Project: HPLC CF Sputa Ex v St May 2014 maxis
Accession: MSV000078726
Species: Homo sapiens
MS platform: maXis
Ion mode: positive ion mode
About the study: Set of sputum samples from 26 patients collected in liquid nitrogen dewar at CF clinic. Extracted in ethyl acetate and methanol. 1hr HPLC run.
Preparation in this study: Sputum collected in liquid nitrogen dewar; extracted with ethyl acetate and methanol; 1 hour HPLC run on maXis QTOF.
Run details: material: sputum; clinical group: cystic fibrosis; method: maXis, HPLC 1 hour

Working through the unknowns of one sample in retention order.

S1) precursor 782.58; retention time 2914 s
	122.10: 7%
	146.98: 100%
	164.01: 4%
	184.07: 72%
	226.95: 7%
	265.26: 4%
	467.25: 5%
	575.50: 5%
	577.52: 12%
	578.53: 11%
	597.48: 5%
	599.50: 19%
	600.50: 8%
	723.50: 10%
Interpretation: Best ion formula, uncertain: C44H81NO8P+.

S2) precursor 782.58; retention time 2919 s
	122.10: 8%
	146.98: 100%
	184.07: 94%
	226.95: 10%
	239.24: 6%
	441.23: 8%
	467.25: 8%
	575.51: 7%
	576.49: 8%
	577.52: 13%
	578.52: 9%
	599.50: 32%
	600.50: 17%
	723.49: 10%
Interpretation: Best ion formula, uncertain: C44H81NO8P+.

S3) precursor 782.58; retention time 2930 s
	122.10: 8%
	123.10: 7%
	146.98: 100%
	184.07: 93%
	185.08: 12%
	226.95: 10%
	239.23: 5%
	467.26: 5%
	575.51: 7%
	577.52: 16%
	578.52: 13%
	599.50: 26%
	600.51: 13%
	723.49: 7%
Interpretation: Best ion formula, uncertain: C44H81NO8P+.

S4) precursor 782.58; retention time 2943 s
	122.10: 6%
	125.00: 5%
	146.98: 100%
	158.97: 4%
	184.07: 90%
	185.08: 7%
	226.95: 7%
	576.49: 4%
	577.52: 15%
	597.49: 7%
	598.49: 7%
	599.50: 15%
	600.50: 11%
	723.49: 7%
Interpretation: Tentatively the lipid PC 34:1 (C42H82NO8P, [M+Na]+). Confidence 0.51.

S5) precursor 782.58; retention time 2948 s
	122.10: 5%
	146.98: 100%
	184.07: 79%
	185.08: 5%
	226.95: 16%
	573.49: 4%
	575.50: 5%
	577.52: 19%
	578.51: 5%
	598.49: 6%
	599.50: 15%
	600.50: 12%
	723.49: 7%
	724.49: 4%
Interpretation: Best ion formula, uncertain: C44H81NO8P+.

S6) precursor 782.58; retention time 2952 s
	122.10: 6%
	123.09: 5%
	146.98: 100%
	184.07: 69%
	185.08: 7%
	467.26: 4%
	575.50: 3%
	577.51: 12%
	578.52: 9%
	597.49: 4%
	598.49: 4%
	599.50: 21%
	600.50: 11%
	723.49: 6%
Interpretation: Best ion formula, uncertain: C44H81NO8P+.

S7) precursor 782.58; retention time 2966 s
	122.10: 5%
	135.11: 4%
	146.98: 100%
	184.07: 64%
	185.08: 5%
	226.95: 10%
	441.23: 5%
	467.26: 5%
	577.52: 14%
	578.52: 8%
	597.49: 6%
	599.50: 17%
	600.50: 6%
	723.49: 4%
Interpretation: Ion formula C44H81NO8P+; adduct and structure open.

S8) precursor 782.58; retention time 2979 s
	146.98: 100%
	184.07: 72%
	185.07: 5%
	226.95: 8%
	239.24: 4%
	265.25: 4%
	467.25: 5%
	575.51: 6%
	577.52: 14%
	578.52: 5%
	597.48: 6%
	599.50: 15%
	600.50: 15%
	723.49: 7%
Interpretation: Ion formula C44H81NO8P+; adduct and structure open.

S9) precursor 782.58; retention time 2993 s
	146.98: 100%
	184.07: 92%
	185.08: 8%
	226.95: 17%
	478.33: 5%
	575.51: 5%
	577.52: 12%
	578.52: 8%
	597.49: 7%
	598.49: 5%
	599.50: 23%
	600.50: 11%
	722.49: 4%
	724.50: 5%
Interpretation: Ion formula C44H81NO8P+; adduct and structure open.

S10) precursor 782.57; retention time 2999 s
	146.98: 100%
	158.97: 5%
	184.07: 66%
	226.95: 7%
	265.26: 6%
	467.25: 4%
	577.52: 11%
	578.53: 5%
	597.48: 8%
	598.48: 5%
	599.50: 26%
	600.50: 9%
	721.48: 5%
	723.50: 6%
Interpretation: Ion formula C44H81NO8P+; adduct and structure open. Confidence 0.92.

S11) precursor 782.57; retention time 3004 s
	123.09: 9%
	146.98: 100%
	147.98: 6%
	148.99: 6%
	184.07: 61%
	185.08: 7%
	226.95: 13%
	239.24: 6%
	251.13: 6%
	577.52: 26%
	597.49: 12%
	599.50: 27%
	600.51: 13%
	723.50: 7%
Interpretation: Ion formula C42H82NNaO8P+; adduct and structure open. Class: Glycerophospholipids. Confidence 1.00.

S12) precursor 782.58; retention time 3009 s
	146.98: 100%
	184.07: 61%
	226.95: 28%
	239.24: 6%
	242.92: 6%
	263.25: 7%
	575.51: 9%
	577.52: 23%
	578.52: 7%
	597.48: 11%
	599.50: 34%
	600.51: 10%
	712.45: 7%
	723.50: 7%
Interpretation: Ion formula C44H81NO8P+; adduct and structure open.

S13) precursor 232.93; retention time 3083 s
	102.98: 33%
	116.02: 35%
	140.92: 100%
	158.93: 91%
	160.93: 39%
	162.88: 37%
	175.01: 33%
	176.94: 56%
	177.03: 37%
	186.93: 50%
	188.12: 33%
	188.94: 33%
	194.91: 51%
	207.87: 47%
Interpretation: Likely inorganic or metal-containing ion. Confidence 0.65.

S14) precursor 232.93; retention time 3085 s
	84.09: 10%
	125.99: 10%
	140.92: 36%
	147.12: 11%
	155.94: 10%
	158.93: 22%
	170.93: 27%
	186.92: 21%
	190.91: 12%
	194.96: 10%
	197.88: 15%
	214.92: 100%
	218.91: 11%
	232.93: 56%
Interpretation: Likely inorganic or metal-containing ion. Confidence 0.65.

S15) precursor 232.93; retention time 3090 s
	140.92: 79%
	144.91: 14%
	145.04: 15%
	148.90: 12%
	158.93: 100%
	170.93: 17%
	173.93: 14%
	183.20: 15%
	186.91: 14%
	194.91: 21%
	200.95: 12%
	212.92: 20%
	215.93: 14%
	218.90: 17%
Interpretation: Likely inorganic or metal-containing ion. Confidence 0.65.
